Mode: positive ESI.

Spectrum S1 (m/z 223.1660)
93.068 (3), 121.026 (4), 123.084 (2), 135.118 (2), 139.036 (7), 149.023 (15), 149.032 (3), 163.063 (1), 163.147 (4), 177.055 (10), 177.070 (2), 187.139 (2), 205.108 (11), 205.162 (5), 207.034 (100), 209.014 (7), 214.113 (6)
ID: Ion formula probably C14H23O2+. This ion alone may not settle the call. Much of the strong signal is not assigned to this ion. Eluted at 17.1 min.

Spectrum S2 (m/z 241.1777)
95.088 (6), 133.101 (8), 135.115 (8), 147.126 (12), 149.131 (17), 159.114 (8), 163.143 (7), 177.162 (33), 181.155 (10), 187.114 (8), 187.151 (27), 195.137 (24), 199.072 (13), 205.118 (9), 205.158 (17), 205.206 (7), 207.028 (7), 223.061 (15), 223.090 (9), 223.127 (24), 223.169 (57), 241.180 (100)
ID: Neutral losses: H2O to 223.169, 2 H2O to 205.158, C2H6O to 195.137, CH2O2 + H2O to 177.162. Ion formula C14H25O3+; adduct and structure open. Eluted at 17.1 min.

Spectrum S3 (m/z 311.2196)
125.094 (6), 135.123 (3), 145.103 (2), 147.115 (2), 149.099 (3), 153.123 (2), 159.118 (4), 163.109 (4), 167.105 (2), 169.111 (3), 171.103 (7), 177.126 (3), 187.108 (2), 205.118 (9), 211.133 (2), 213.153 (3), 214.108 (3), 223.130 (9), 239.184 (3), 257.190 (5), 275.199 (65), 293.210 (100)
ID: Neutral losses: H2O to 293.210, 2 H2O to 275.199. Likely formula C18H30O4 ([M+H]+, ion C18H31O4+). This scan alone may not settle the call. Eluted at 17.1 min.

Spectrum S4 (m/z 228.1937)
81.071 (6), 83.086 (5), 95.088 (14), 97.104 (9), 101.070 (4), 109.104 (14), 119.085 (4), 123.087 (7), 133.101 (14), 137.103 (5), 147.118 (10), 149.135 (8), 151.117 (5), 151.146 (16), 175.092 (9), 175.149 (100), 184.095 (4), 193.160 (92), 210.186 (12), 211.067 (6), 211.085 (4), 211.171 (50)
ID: No formula scored well. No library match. Eluted at 17.4 min.

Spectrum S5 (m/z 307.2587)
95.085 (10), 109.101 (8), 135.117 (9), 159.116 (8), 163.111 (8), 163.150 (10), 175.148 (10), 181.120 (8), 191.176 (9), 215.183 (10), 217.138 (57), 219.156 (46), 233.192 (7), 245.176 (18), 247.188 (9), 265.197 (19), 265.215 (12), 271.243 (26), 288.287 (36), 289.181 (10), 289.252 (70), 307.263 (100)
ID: Ion formula probably C20H35O2+. This scan alone may not settle the call. Eluted at 17.5 min.

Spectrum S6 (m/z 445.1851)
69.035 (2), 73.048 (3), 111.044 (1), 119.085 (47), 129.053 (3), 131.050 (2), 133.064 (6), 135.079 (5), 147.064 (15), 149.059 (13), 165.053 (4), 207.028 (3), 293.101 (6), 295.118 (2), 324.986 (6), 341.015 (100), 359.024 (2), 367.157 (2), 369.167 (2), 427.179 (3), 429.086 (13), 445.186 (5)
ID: Likely siloxane background ion. Eluted at 17.5 min.

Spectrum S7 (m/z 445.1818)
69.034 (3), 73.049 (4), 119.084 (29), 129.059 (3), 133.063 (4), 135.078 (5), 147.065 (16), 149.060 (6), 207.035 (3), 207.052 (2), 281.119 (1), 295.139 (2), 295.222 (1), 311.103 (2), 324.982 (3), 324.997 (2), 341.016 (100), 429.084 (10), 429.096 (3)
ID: Likely siloxane background ion. Eluted at 17.6 min.

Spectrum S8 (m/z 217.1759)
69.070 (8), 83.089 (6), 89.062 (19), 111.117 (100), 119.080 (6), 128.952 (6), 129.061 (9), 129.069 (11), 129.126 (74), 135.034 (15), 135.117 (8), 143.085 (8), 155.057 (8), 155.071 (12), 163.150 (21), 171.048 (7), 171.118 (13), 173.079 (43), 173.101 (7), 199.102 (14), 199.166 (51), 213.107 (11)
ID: Neutral losses: H2O to 199.166. No formula scored well. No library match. Eluted at 18.1 min.

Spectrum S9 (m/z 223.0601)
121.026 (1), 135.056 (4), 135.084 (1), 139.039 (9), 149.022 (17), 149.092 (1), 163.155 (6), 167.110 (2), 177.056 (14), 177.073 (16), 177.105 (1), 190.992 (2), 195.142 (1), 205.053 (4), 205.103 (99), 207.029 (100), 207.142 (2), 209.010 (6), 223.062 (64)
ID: Neutral losses: CH2O2 to 177.056. Low-mass fragments fit 139.039 C7H7O3+. No formula scored well. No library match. Eluted at 18.1 min.

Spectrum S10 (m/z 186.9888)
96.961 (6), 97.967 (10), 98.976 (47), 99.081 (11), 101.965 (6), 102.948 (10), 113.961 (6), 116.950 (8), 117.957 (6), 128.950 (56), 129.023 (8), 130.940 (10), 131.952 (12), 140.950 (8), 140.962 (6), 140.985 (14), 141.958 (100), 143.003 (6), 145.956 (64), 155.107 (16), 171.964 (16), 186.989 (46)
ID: Likely inorganic or metal-containing ion. Eluted at 18.1 min.

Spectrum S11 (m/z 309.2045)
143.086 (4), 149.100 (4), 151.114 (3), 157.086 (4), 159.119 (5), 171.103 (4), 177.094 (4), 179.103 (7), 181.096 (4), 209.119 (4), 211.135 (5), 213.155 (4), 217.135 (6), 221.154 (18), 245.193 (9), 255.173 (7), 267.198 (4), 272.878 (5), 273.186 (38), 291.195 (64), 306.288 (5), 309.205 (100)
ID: Neutral losses: H2O to 291.195, 2 H2O to 273.186, 3 H2O to 255.173. Likely formula C18H28O4 ([M+H]+, ion C18H29O4+). Eluted at 18.1 min.
Structure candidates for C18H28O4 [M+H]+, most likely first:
- CC1(CCC(=O)O)C(=O)CCC2C1CCC1(C)C(O)CCC21: 5%
- 9-B1-PhytoP, CCC1=C(C=CC(O)CCCCCCCC(=O)O)C(=O)CC1: 4%
- 9-A1-PhytoP, CCC1C=CC(=O)C1C=CC(O)CCCCCCCC(=O)O: 4%
- other: 87%

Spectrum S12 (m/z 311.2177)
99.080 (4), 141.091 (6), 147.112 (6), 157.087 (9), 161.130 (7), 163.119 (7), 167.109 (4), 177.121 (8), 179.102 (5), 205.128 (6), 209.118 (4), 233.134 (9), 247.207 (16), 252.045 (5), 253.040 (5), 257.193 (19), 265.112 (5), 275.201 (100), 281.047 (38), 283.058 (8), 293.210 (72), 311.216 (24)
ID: Neutral losses: H2O to 293.210. Likely formula C18H30O4 ([M+H]+, ion C18H31O4+). Eluted at 18.1 min.

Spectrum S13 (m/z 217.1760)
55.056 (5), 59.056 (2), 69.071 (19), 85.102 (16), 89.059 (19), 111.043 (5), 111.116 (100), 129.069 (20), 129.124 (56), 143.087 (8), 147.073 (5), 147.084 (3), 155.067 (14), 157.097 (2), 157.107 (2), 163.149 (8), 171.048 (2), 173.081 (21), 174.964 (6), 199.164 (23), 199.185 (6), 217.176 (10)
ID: Low-mass fragments fit 69.071 C5H9+. No formula scored well. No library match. Eluted at 18.1 min.

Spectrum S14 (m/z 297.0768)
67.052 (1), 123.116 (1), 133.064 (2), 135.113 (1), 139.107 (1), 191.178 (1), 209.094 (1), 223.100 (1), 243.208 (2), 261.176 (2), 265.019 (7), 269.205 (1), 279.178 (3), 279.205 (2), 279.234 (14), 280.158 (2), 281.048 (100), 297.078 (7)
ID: Likely siloxane background ion. Eluted at 18.1 min.

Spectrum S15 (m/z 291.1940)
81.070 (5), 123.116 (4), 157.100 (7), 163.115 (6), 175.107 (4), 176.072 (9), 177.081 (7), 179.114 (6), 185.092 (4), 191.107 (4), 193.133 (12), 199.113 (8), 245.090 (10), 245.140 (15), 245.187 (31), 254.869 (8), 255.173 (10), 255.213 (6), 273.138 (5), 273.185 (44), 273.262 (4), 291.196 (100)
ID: Neutral losses: H2O to 273.185. Ion formula C18H27O3+; adduct and structure open. Eluted at 18.2 min.

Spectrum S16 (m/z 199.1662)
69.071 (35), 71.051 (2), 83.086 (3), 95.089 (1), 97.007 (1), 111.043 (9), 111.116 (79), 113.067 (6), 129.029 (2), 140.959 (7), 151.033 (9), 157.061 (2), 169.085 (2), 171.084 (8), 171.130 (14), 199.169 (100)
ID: Ion formula probably C12H23O2+. This scan alone may not settle the call. Eluted at 18.3 min.
Structure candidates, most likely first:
- 1-Octen-3-yl butyrate, C=CC(CCCCC)OC(=O)CCC as [M+H]+: 10%
- CC(C)C(=O)OCC(C)(C)C(O)C(C)C as [M+H-H2O]+: 3%
- other: 87%

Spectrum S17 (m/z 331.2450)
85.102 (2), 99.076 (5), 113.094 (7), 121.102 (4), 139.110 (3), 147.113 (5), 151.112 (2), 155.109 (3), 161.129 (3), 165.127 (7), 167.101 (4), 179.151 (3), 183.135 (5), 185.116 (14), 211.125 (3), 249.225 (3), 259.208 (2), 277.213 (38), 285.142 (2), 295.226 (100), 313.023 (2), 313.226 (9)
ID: Neutral losses: 2 H2O to 295.226. Likely formula C18H34O5 ([M+H]+, ion C18H35O5+). This scan alone may not settle the call. Eluted at 18.3 min.

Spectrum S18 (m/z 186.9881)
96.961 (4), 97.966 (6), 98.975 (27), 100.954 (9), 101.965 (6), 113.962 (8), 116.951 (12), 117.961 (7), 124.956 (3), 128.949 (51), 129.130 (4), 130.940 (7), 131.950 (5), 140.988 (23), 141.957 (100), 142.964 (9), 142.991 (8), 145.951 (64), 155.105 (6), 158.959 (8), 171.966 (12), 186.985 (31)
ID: Likely inorganic or metal-containing ion. Eluted at 18.3 min.

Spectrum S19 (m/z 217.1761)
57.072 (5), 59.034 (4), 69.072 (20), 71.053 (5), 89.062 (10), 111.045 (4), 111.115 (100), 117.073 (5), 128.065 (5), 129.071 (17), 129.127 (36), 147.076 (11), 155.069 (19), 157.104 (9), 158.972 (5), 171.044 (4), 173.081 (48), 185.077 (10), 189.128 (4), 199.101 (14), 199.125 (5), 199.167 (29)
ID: Neutral losses: H2O to 199.167. No formula scored well. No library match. Eluted at 18.3 min.

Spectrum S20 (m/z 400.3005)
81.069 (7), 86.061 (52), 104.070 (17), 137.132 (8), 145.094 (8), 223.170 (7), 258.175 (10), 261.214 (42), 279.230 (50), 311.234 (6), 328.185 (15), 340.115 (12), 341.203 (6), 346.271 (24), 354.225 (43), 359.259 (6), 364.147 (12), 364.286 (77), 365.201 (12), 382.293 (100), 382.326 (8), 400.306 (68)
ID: Neutral losses: H2O to 382.293, 3 H2O to 346.271. Low-mass fragments fit 137.132 C10H17+, 104.070 C4H10NO2+, 81.069 C6H9+. No formula scored well. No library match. Eluted at 18.3 min.

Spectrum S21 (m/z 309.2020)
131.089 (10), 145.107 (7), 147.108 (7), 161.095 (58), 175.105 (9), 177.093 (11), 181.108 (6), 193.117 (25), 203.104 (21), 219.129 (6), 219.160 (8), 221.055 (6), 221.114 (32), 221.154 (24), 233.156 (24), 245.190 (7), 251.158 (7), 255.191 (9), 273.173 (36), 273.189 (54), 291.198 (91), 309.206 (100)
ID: Ion formula probably C18H29O4+. This scan alone may not settle the call. Eluted at 18.3 min.

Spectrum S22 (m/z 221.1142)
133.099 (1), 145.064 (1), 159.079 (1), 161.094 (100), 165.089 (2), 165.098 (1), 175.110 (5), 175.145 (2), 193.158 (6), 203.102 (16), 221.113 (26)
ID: Neutral losses: C2H4O2 to 161.094. Ion formula C13H17O3+; adduct and structure open. This scan alone may not settle the call. Much of the strong signal is not assigned to this ion. Eluted at 18.4 min.

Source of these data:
Organism: Aspergillus sydowii
MS platform: TripleTOF 5600
Treatment: 5.13 M NaCl
Strain: EXF-12860
Time: 4 days
Method: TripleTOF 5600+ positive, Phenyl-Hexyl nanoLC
Material: culture supernatant
Dataset: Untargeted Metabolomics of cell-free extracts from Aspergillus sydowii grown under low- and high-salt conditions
Tags: untargeted metabolomics, exometabolome, aspergillus
